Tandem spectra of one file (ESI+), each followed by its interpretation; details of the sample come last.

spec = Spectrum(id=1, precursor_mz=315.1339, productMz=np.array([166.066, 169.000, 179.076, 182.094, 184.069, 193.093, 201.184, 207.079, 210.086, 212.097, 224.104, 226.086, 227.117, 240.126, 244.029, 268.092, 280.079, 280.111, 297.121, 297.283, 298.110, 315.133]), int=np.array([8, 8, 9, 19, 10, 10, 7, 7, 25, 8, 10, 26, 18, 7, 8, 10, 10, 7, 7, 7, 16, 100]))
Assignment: Likely formula C17H18N2O4 ([M+H]+, ion C17H19N2O4+). Observed at 1.6 min.

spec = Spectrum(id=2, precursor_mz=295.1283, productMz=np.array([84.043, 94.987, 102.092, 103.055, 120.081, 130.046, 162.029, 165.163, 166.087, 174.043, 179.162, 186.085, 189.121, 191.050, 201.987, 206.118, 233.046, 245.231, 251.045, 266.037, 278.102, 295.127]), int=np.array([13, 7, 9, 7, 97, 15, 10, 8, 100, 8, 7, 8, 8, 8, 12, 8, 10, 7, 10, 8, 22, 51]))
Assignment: Tentatively Glutamylphenylalanine, NC(CCC(=O)NC(Cc1ccccc1)C(=O)O)C(=O)O (C14H18N2O5, [M+H]+). Observed at 1.6 min.

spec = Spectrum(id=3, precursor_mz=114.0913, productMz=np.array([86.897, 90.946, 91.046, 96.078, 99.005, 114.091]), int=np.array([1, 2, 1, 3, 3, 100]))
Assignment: Ion formula probably C6H12NO+. Observed at 1.6 min.

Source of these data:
Sample origin: Homo sapiens
MS platform: maXis 4G
Preparation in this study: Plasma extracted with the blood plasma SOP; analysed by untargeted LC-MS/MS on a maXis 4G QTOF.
Clinical group: liver cirrhosis
Material: blood plasma
Project: Nobel twin study blood plasma
